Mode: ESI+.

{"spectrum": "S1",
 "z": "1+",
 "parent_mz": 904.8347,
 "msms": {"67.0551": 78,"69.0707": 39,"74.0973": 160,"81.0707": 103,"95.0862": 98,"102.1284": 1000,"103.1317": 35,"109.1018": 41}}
Tentative composition C57H110NO6+. (p = 0.86). Observed at 16.1 min.
Peak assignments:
- 67.0551: C5H7+
- 81.0707: C6H9+
- 95.0862: C7H11+
- 109.1018: C8H13+

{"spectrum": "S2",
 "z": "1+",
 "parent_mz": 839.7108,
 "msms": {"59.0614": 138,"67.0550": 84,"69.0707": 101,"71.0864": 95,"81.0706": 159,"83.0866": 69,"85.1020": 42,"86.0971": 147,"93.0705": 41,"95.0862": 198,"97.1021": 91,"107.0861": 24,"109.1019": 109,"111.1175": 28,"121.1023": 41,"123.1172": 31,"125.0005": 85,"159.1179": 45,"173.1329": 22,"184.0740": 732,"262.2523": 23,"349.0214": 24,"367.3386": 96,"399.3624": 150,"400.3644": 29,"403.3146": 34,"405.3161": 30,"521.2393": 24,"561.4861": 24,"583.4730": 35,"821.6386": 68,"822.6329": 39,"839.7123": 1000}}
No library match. Formula: undetermined. Low-mass fragments fit 159.1179 C12H15+, 121.1023 C9H13+, 109.1019 C8H13+, 97.1021 C7H13+, 95.0862 C7H11+, 93.0705 C7H9+, 86.0971 C5H12N+, 85.1020 C6H13+, 83.0866 C6H11+, 81.0706 C6H9+, 71.0864 C5H11+, 69.0707 C5H9+, 67.0550 C5H7+, 59.0614 C2H7N2+. Observed at 16.4 min.

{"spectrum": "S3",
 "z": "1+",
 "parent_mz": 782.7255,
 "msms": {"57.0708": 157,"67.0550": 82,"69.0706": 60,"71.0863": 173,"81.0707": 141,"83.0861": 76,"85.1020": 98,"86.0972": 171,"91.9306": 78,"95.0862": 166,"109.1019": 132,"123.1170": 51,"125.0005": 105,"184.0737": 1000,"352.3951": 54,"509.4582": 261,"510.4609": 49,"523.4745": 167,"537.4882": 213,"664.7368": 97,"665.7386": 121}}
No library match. Formula: undetermined. Low-mass fragments fit 109.1019 C8H13+, 95.0862 C7H11+, 86.0972 C5H12N+, 85.1020 C6H13+, 83.0861 C6H11+, 81.0707 C6H9+, 71.0863 C5H11+, 69.0706 C5H9+, 67.0550 C5H7+, 57.0708 C4H9+. Observed at 16.3 min.

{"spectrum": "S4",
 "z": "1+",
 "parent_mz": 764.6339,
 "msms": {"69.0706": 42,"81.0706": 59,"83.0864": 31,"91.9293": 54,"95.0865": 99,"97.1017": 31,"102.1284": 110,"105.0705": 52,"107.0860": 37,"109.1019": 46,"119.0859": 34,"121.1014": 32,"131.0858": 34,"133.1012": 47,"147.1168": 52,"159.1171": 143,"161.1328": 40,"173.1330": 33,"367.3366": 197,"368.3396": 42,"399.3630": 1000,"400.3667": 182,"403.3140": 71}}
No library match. Formula: undetermined. Low-mass fragments fit 105.0705 C8H9+, 102.1284 C6H16N+, 95.0865 C7H11+, 81.0706 C6H9+. Observed at 16.2 min.

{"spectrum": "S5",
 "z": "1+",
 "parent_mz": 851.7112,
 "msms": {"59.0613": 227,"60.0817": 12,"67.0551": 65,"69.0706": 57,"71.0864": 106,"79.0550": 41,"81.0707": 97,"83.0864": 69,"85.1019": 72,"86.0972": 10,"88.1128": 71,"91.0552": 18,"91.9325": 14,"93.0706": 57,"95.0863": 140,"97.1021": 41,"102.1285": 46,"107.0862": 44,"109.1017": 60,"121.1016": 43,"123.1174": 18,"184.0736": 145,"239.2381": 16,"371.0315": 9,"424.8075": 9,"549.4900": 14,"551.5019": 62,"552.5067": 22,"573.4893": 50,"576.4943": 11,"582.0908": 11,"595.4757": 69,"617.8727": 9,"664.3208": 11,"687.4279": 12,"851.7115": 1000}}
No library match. Formula: undetermined. Low-mass fragments fit 123.1174 C9H15+, 121.1016 C9H13+, 109.1017 C8H13+, 107.0862 C8H11+, 102.1285 C6H16N+, 97.1021 C7H13+, 95.0863 C7H11+, 93.0706 C7H9+, 91.0552 C7H7+, 88.1128 C5H14N+, 85.1019 C6H13+, 83.0864 C6H11+, 81.0707 C6H9+, 79.0550 C6H7+, 71.0864 C5H11+, 69.0706 C5H9+, 67.0551 C5H7+, 60.0817 C3H10N+, 59.0613 C2H7N2+. Observed at 16.3 min.

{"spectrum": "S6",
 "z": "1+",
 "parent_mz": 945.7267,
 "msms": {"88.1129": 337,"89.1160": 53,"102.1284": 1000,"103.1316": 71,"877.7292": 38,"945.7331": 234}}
Tentative composition C59H102KO6+. This ion alone may not settle the call. Much of the strong signal is not assigned to this ion. Observed at 16.3 min.

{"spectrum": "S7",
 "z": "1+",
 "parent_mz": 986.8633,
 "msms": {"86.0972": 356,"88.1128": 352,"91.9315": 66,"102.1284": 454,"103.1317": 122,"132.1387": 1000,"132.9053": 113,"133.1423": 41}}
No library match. Formula: undetermined. Low-mass fragments fit 132.1387 C7H18NO+, 102.1284 C6H16N+, 88.1128 C5H14N+, 86.0972 C5H12N+. Often a marker: 86.0972 (leucine or isoleucine immonium); isomers are possible. Observed at 16.2 min.

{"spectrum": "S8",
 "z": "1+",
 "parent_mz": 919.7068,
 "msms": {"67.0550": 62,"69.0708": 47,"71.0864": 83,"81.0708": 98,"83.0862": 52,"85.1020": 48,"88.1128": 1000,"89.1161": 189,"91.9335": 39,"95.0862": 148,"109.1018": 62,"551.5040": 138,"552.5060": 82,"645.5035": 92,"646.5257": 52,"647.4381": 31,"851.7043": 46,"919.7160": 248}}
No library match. Formula: undetermined. Low-mass fragments fit 109.1018 C8H13+, 95.0862 C7H11+, 88.1128 C5H14N+, 83.0862 C6H11+, 81.0708 C6H9+, 71.0864 C5H11+, 67.0550 C5H7+. Observed at 16.2 min.

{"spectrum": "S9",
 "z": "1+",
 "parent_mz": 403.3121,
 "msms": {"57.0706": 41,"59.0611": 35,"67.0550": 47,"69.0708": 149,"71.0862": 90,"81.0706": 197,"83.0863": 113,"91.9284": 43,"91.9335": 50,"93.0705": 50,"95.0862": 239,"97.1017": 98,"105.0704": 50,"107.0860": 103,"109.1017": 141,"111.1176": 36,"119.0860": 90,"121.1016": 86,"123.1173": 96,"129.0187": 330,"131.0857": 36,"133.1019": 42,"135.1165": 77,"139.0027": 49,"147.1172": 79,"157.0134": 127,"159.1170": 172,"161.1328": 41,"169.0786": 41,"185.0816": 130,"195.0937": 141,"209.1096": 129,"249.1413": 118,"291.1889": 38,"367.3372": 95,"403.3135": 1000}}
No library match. Formula: undetermined. Losses from the precursor: HCl to 367.3372. Low-mass fragments fit 147.1172 C11H15+, 133.1019 C10H13+, 131.0857 C10H11+, 123.1173 C9H15+, 121.1016 C9H13+, 119.0860 C9H11+, 111.1176 C8H15+, 109.1017 C8H13+, 107.0860 C8H11+, 105.0704 C8H9+, 97.1017 C7H13+, 95.0862 C7H11+, 93.0705 C7H9+, 83.0863 C6H11+, 81.0706 C6H9+, 71.0862 C5H11+, 69.0708 C5H9+, 67.0550 C5H7+, 59.0611 C2H7N2+, 57.0706 C4H9+. Observed at 16.2 min.

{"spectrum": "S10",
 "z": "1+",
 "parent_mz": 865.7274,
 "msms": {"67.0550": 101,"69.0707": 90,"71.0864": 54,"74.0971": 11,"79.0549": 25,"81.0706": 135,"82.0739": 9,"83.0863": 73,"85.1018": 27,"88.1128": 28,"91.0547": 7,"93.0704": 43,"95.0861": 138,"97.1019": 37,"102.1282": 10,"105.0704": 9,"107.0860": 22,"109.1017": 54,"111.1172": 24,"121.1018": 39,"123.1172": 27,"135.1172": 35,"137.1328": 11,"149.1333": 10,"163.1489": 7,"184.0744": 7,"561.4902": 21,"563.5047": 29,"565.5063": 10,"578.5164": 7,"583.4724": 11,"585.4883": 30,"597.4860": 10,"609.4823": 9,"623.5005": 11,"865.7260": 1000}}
C54H98NaO6+; most likely C54H98O6 as [M+Na]+. No structure assigned. Likely class: Glycerolipids. (p = 0.93). Observed at 16.3 min.
Peak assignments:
- 67.0550: C5H7+
- 69.0707: C5H9+
- 71.0864: C5H11+
- 79.0549: C6H7+
- 81.0706: C6H9+
- 83.0863: C6H11+
- 85.1018: C6H13+
- 91.0547: C7H7+
- 93.0704: C7H9+
- 95.0861: C7H11+
- 97.1019: C7H13+
- 105.0704: C8H9+
- 107.0860: C8H11+
- 109.1017: C8H13+
- 111.1172: C8H15+
- 121.1018: C9H13+
- 123.1172: C9H15+
- 135.1172: C10H15+
- 137.1328: C10H17+
- 149.1333: C11H17+
- 163.1489: C12H19+
- 597.4860: C37H66NaO4+
- 623.5005: C39H68NaO4+
- 865.7260: C54H98NaO6+ precursor

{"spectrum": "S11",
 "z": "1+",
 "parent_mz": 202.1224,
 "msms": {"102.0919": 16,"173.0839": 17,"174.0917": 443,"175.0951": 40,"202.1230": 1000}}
Tentatively 6-ethoxy-2,4-dimethylquinoline, CCOc1ccc2nc(C)cc(C)c2c1 (C13H15NO, [M+H]+). (p = 0.66). Observed at 16.2 min.
Peak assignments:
- 174.0917: C11H12NO+ (loss of C2H4)
- 202.1230: C13H16NO+ precursor
Possible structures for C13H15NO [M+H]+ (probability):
- 6-ethoxy-2,4-dimethylquinoline, CCOc1ccc2nc(C)cc(C)c2c1: 66%
- not listed: 34%

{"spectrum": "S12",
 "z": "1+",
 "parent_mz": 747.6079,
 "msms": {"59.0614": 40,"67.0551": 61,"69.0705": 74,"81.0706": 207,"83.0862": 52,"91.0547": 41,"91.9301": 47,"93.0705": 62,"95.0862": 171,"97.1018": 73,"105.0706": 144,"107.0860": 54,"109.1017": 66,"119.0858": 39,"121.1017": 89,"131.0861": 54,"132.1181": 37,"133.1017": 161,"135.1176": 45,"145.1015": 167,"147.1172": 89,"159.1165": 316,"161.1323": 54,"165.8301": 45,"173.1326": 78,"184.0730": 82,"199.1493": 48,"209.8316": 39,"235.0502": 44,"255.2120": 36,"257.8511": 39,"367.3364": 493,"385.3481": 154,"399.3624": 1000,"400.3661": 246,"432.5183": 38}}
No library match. Formula: undetermined. Low-mass fragments fit 147.1172 C11H15+, 145.1015 C11H13+, 133.1017 C10H13+, 131.0861 C10H11+, 121.1017 C9H13+, 109.1017 C8H13+, 107.0860 C8H11+, 105.0706 C8H9+, 97.1018 C7H13+, 95.0862 C7H11+, 93.0705 C7H9+, 83.0862 C6H11+, 81.0706 C6H9+, 69.0705 C5H9+, 67.0551 C5H7+. Observed at 16.2 min.

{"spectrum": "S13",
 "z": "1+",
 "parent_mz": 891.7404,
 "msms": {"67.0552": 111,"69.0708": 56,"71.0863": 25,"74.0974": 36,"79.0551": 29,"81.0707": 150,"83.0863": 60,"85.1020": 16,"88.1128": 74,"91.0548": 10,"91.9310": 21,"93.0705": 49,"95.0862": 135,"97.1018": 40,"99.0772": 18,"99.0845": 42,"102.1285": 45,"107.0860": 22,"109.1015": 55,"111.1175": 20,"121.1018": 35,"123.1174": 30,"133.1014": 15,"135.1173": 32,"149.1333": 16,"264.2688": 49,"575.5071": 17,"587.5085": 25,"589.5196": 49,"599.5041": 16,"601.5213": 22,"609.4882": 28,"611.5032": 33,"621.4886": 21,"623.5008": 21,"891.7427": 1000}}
Tentative composition C56H100NaO6+. Observed at 16.3 min.
Peak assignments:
- 67.0552: C5H7+
- 69.0708: C5H9+
- 71.0863: C5H11+
- 79.0551: C6H7+
- 81.0707: C6H9+
- 83.0863: C6H11+
- 85.1020: C6H13+
- 91.0548: C7H7+
- 93.0705: C7H9+
- 95.0862: C7H11+
- 97.1018: C7H13+
- 107.0860: C8H11+
- 109.1015: C8H13+
- 111.1175: C8H15+
- 121.1018: C9H13+
- 123.1174: C9H15+
- 133.1014: C10H13+
- 135.1173: C10H15+
- 149.1333: C11H17+
- 621.4886: C39H66NaO4+
- 623.5008: C39H68NaO4+
- 891.7427: C56H100NaO6+ precursor

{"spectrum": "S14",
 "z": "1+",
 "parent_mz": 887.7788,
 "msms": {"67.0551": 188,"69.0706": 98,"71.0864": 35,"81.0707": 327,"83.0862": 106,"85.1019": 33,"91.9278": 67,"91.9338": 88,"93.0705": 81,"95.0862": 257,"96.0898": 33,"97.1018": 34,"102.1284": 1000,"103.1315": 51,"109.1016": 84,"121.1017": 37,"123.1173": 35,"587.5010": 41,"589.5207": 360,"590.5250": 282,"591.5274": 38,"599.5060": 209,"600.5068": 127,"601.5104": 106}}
Tentative composition C55H103N2O6+. This ion alone may not settle the call. (p = 0.61). Observed at 16.3 min.
Peak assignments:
- 67.0551: C5H7+
- 69.0706: C5H9+
- 81.0707: C6H9+
- 83.0862: C6H11+
- 93.0705: C7H9+
- 95.0862: C7H11+
- 102.1284: C6H16N+
- 109.1016: C8H13+
- 587.5010: C33H67N2O6+
- 601.5104: C38H67NO4+•

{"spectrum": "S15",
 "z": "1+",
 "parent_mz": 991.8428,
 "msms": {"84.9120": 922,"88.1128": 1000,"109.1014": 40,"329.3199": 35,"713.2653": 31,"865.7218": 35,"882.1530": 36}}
Tentative composition C63H111N2O6+. This ion alone may not settle the call. (p = 0.86). Observed at 16.3 min.
Peak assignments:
- 88.1128: C5H14N+

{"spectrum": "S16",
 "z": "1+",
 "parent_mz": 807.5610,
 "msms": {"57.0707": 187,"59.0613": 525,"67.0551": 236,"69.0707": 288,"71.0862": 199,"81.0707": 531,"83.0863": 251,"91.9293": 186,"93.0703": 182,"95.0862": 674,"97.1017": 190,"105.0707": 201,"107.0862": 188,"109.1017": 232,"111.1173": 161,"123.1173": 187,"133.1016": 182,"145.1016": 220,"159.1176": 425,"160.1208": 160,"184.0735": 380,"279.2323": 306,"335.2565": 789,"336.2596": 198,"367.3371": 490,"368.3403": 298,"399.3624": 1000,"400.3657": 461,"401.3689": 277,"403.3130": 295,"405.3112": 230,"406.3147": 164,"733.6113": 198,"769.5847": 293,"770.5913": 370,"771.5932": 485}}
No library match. Formula: undetermined. Low-mass fragments fit 159.1176 C12H15+, 145.1016 C11H13+, 133.1016 C10H13+, 123.1173 C9H15+, 111.1173 C8H15+, 109.1017 C8H13+, 107.0862 C8H11+, 105.0707 C8H9+, 97.1017 C7H13+, 95.0862 C7H11+, 93.0703 C7H9+, 83.0863 C6H11+, 81.0707 C6H9+, 71.0862 C5H11+, 69.0707 C5H9+, 67.0551 C5H7+, 59.0613 C2H7N2+, 57.0707 C4H9+. Observed at 16.2 min.

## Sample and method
Organism: Homo sapiens
Acquired on: Q-Exactive
Preparation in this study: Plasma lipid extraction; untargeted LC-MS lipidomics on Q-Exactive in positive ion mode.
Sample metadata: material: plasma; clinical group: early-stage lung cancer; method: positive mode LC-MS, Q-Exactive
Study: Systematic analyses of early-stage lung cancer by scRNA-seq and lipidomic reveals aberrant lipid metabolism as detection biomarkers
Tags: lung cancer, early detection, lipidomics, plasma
